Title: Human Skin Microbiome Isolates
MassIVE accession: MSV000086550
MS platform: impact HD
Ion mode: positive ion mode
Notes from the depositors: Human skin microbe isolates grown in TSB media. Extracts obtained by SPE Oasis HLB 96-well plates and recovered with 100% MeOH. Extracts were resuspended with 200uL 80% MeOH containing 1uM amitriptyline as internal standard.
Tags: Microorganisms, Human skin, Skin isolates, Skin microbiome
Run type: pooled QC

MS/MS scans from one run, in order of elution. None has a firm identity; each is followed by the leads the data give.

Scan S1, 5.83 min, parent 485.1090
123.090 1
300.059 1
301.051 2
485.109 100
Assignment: Reads as siloxane background ion. A better scan would help confirm this. (p = 0.93)

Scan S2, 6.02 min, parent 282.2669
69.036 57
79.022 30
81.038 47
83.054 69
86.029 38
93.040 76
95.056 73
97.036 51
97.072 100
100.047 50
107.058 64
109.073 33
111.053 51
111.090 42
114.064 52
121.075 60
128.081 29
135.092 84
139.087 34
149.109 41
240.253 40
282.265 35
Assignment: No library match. Formula: undetermined.

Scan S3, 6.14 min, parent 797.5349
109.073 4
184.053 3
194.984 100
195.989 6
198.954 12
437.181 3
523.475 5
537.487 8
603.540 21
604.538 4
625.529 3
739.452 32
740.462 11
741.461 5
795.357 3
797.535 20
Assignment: Ion formula probably C42H79NaO10P+. Another ion of the same compound would help confirm this. (p = 0.57).
Peak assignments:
m/z 797.535 precursor
m/z 740.462 C38H70NaO10P+•
m/z 739.452 C38H69NaO10P+ loss of C4H10
m/z 537.487 C34H65O4+

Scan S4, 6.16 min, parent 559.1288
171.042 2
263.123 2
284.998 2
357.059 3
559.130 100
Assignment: Ion formula probably C26H25ClN6NaO3S+. A better scan would help confirm this. (p = 0.69).
Chance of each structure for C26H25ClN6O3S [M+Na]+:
N#CCCN(C1CCCC1)S(=O)(=O)c1ccc(Nc2ncc3c(n2)-c2ccc(Cl)cc2NC(=O)C3)cc1 0.08
[C-]#[N+]CCN(C1CCCC1)S(=O)(=O)c1ccc(Nc2ncc3c(n2)-c2ccc(Cl)cc2NC(=O)C3)cc1 0.03
other 0.89

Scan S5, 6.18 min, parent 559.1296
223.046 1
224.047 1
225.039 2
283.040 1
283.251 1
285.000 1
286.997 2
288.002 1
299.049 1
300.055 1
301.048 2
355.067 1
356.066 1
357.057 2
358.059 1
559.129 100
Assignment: Ion formula probably C26H25ClN6NaO3S+. A better scan would help confirm this. (p = 0.69).
Peak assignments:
m/z 559.129 precursor
m/z 225.039 C9H6N4NaO2+
m/z 223.046 C6H9ClN6Na+
Chance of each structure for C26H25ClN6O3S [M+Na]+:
N#CCCN(C1CCCC1)S(=O)(=O)c1ccc(Nc2ncc3c(n2)-c2ccc(Cl)cc2NC(=O)C3)cc1 0.08
[C-]#[N+]CCN(C1CCCC1)S(=O)(=O)c1ccc(Nc2ncc3c(n2)-c2ccc(Cl)cc2NC(=O)C3)cc1 0.03
other 0.89

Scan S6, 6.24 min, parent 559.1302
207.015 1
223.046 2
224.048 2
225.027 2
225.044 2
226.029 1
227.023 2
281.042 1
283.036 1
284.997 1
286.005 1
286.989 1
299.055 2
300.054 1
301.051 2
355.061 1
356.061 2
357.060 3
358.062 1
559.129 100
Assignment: Ion formula probably C26H25ClN6NaO3S+. A better scan would help confirm this. (p = 0.69).
Peak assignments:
m/z 559.129 precursor
m/z 299.055 C15H8N4NaO2+
Chance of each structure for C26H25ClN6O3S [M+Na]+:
N#CCCN(C1CCCC1)S(=O)(=O)c1ccc(Nc2ncc3c(n2)-c2ccc(Cl)cc2NC(=O)C3)cc1 0.08
[C-]#[N+]CCN(C1CCCC1)S(=O)(=O)c1ccc(Nc2ncc3c(n2)-c2ccc(Cl)cc2NC(=O)C3)cc1 0.03
other 0.89

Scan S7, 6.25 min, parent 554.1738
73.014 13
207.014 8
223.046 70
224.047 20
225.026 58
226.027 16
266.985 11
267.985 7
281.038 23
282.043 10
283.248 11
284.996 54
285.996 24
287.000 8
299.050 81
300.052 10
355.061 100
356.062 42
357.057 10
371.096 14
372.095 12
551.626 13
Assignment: Ion formula probably C26H29ClN7O3S+. Another ion of the same compound would help confirm this. (p = 0.61).
Peak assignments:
m/z 372.095 C21H21ClO2S+•

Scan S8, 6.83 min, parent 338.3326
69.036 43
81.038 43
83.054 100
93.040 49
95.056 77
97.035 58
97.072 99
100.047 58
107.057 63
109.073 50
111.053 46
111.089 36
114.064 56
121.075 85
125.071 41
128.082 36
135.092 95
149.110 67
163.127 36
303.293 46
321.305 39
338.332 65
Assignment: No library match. Formula: undetermined. Losses from the precursor: NH3 to 321.305.

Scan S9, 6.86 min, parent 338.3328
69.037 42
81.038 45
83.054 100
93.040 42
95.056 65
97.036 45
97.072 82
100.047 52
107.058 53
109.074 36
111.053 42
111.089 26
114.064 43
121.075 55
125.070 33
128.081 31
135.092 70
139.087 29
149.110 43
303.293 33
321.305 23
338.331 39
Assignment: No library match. Formula: undetermined. Losses from the precursor: NH3 to 321.305.

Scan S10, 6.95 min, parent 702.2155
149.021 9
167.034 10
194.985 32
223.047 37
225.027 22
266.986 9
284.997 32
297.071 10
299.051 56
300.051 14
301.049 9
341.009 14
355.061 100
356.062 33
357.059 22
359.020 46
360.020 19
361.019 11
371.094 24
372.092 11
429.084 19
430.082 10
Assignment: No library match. Tentative formulas, best first: C32H36N3O15+ (94% of fragment height).

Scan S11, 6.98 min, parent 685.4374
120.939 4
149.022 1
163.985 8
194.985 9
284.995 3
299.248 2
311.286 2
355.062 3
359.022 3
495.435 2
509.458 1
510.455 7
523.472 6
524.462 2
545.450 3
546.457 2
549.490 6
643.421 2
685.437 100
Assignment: The ion is C42H63NaO4P+. Another ion of the same compound would help confirm this.

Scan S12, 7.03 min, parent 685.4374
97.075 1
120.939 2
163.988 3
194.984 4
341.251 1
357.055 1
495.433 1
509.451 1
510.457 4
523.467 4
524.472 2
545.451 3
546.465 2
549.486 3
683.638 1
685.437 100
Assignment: The ion is C42H63NaO4P+. Another ion of the same compound would help confirm this.

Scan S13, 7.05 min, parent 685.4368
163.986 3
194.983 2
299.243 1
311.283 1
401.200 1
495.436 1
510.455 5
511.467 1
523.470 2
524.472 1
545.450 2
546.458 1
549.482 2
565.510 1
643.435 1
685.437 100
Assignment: The ion is C42H63NaO4P+. Another ion of the same compound would help confirm this.

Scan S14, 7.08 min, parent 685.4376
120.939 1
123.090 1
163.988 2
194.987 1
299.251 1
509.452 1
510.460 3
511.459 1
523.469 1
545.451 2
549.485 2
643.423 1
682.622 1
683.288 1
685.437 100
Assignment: The ion is C42H63NaO4P+. Another ion of the same compound would help confirm this.

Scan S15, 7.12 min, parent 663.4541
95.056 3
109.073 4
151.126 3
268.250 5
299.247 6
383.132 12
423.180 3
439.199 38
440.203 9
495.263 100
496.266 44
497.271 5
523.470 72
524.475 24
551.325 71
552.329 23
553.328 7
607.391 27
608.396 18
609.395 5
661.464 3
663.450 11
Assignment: [M+H]+ of C42H63O4P; best candidate, uncertain: Tris(2,4-di-tert-butylphenyl)phosphate, CC(C)(C)c1ccc(OP(=O)(Oc2ccc(C(C)(C)C)cc2C(C)(C)C)Oc2ccc(C(C)(C)C)cc2C(C)(C)C)c(C(C)(C)C)c1.
